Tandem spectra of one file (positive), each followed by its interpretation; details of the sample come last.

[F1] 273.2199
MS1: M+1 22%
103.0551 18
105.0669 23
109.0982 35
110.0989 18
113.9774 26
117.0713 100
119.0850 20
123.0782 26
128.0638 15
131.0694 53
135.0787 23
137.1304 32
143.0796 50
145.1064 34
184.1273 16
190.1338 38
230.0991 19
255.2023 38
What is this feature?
Small ions: 119.0850 C9H11+. No confident formula. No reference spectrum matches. RT 103 s. CE 20.

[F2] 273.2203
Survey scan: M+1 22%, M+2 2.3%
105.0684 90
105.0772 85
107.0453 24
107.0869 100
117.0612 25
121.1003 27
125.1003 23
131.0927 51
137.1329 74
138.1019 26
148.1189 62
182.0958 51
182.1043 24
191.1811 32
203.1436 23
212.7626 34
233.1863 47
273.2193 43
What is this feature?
Ion formula C19H29O+; adduct and structure open. Some main peaks are unassigned, so the spectrum may be mixed. RT 105 s. CE 20.

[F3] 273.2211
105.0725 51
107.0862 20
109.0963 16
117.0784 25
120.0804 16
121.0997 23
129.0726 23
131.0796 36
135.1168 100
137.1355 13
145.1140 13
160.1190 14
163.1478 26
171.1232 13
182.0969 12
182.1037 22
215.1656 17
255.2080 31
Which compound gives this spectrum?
Small ions: 163.1478 C12H19+, 135.1168 C10H15+, 107.0862 C8H11+. No confident formula. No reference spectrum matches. RT 107 s. CE 20.

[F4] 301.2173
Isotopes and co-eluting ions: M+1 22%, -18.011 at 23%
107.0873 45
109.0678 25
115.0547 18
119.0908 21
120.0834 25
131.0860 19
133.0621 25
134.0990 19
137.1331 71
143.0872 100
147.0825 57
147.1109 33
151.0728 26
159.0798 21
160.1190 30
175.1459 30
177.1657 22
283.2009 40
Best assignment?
Small ions: 137.1331 C10H17+, 131.0860 C10H11+, 115.0547 C9H7+. No confident formula. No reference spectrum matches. RT 108 s. CE 20.

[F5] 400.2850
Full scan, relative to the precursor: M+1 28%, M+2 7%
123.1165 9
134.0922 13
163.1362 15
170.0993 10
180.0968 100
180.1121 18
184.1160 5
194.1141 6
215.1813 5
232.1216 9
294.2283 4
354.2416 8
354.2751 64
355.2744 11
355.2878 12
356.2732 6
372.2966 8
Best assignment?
Ion formula C25H38NO3+; adduct and structure open. A better scan would help confirm this. Some main peaks are unassigned, so the spectrum may be mixed. RT 107 s. CE 20.

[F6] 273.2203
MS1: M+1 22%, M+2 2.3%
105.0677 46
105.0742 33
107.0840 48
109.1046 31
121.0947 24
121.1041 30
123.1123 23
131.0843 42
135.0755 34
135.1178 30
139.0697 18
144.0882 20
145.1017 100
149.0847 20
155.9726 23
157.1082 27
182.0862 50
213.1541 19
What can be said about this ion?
Ion formula C19H29O+; adduct and structure open. Some main peaks are unassigned, so the spectrum may be mixed. RT 105 s. CE 20.

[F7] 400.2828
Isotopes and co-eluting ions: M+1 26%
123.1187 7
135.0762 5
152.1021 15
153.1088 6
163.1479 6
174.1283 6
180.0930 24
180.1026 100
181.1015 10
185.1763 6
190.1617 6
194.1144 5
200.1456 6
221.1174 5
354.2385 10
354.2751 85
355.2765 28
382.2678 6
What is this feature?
Best ion formula, uncertain: C25H38NO3+. RT 103 s. CE 20.

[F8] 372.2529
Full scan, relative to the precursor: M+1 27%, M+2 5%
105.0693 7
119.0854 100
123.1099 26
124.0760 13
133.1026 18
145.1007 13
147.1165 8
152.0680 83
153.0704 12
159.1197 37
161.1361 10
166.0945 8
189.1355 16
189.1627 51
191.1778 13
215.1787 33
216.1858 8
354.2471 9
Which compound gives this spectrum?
Best ion formula, uncertain: C23H34NO3+. (p = 0.59). RT 108 s. CE 20.
Peaks: 215.1787: C16H23+ loss of C7H11NO3 | 189.1627: C14H21+ loss of C9H13NO3 | 147.1165: C11H15+ | 145.1007: C11H13+ | 124.0760: C7H10NO+ | 119.0854: C9H11+ | 105.0693: C8H9+
Ranked candidates for C23H33NO3 [M+H]+: 0.09 CC(=O)OC1CCC2(C)C(=CCC3C2CCC2(C)C(C(C)=NO)=CCC32)C1 | 0.05 N-Acetylgitingensine, CC(=O)NC1CCC2(C)C(=CCC3C2CCC24C(=O)OC(C)C2CCC34)C1 | 0.86 none of these

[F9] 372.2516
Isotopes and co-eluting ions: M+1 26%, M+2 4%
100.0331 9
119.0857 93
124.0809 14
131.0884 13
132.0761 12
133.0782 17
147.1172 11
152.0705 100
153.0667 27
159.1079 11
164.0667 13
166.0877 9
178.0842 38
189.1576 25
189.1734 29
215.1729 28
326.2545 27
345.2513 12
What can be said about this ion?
Best ion formula, uncertain: C23H34NO3+. RT 103 s. CE 20.

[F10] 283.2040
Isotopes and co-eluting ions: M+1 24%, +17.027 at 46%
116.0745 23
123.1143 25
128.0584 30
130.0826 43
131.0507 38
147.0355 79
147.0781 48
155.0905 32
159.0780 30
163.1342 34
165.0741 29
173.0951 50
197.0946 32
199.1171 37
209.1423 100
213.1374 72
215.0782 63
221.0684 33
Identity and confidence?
Best ion formula, uncertain: C20H27O+. A better scan would help confirm this. Some main peaks are unassigned, so the spectrum may be mixed. RT 103 s. CE 20.

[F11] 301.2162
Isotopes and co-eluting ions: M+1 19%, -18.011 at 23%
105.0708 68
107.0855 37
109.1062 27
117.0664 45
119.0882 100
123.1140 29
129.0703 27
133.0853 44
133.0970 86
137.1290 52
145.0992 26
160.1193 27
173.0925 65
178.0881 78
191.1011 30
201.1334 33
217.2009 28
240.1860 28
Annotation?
Small ions: 129.0703 C10H9+, 107.0855 C8H11+, 105.0708 C8H9+. No confident formula. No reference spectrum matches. RT 105 s. CE 20.

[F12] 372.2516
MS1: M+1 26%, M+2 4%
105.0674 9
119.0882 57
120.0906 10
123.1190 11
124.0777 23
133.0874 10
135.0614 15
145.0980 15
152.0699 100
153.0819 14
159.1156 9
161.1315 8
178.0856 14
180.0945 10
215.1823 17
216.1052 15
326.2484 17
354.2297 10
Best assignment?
Best ion formula, uncertain: C23H34NO3+. Some main peaks are unassigned, so the spectrum may be mixed. RT 102 s. CE 20.

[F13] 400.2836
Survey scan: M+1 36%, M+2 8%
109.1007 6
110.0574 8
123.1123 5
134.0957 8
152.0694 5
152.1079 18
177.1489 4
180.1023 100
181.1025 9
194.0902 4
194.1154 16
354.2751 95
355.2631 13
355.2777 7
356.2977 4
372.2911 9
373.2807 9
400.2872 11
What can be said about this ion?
Best ion formula, uncertain: C25H38NO3+. (p = 0.83). RT 104 s. CE 20.
Peaks: 400.2872: C25H38NO3+ precursor | 372.2911: C24H38NO2+ loss of CO | 355.2631: C24H35O2+ loss of CH3NO | 180.1023: C10H14NO2+ | 177.1489: C9H21O3+ | 152.1079: C9H14NO+ | 134.0957: C9H12N+ | 109.1007: C8H13+

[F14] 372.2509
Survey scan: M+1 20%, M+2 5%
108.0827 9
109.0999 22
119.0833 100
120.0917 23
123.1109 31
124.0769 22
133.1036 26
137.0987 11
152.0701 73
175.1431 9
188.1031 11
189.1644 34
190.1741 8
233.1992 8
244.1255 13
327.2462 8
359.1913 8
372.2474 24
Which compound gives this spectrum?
Best ion formula, uncertain: C23H34NO3+. A better scan would help confirm this. Some main peaks are unassigned, so the spectrum may be mixed. RT 105 s. CE 20.

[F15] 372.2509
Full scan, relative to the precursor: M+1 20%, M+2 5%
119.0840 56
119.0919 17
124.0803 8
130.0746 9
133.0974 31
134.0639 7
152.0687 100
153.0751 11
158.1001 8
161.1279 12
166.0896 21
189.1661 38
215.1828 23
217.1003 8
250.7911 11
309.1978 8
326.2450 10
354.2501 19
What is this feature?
Best ion formula, uncertain: C23H34NO3+. A better scan would help confirm this. Some main peaks are unassigned, so the spectrum may be mixed. RT 105 s. CE 20.

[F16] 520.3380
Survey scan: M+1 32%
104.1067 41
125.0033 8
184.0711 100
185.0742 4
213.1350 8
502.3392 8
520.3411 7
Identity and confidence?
Ion formula C26H51NO7P+; adduct and structure open. A better scan would help confirm this. RT 105 s. CE 20.

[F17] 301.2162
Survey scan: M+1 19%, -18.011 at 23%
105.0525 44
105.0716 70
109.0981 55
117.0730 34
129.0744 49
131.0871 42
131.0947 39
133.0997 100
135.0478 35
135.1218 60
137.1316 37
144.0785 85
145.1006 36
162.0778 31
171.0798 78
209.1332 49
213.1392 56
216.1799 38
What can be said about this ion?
Best ion formula, uncertain: C20H29O2+. Some main peaks are unassigned, so the spectrum may be mixed. RT 104 s. CE 20.

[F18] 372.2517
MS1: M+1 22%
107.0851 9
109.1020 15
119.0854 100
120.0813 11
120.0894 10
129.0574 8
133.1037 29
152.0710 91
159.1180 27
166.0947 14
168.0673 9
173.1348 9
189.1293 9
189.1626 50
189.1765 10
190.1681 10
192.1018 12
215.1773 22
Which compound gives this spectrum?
Best ion formula, uncertain: C23H34NO3+. A better scan would help confirm this. (p = 0.81). RT 107 s. CE 20.
Peaks: 192.1018: C11H14NO2+ loss of C12H20O | 152.0710: C8H10NO2+ | 120.0813: C8H10N+ | 119.0854: C9H11+ | 109.1020: C8H13+ | 107.0851: C8H11+

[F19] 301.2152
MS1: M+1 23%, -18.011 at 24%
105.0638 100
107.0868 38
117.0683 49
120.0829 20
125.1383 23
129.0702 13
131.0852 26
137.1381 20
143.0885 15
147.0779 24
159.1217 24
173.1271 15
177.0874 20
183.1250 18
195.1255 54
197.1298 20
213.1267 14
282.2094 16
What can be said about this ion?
Best ion formula, uncertain: C20H29O2+. Some main peaks are unassigned, so the spectrum may be mixed. RT 107 s. CE 20.

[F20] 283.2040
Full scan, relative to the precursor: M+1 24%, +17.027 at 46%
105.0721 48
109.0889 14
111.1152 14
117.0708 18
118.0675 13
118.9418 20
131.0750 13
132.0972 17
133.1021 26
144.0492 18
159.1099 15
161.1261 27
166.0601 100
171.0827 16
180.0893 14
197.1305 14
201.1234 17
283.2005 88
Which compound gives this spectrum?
Small ions: 133.1021 C10H13+, 117.0708 C9H9+. No confident formula. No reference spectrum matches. RT 104 s. CE 20.

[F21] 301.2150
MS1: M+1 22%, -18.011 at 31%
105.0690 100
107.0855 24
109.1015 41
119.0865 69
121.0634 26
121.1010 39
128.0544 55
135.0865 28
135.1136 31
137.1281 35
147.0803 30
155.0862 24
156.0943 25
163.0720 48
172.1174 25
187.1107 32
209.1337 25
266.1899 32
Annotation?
Best ion formula, uncertain: C20H29O2+. Some main peaks are unassigned, so the spectrum may be mixed. RT 103 s. CE 20.

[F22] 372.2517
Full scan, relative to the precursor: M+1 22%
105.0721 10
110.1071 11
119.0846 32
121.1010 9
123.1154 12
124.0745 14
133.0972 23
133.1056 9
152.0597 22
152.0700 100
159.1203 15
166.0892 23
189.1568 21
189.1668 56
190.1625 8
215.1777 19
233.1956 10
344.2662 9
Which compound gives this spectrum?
Best ion formula, uncertain: C23H34NO3+. Some main peaks are unassigned, so the spectrum may be mixed. RT 106 s. CE 20.

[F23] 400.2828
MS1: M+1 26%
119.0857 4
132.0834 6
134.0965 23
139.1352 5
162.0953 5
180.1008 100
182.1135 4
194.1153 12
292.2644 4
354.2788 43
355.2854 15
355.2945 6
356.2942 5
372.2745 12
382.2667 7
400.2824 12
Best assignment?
Best ion formula, uncertain: C25H38NO3+. RT 104 s. CE 20.

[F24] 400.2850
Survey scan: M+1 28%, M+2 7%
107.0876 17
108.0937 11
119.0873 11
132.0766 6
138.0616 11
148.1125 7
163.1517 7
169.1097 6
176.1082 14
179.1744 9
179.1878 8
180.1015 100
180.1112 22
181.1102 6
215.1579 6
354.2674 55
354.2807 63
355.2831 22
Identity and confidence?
Ion formula C25H38NO3+; adduct and structure open. A better scan would help confirm this. (p = 0.93). RT 106 s. CE 20.
Peaks: 354.2807: C24H36NO+ loss of CH2O2 | 180.1015: C10H14NO2+ | 148.1125: C10H14N+

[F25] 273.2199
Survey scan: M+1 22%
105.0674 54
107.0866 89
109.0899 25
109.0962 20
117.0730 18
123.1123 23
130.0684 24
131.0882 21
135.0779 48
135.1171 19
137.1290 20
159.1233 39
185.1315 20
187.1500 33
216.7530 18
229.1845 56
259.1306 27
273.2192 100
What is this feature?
Small ions: 135.1171 C10H15+. No confident formula. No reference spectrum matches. RT 102 s. CE 20.

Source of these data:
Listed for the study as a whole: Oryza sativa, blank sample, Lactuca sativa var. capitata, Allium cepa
Mass spectrometer: Waters Xevo G2 Q-Tof
Sample: tissue: spike inflorescence; organism: Zingiber mioga
Data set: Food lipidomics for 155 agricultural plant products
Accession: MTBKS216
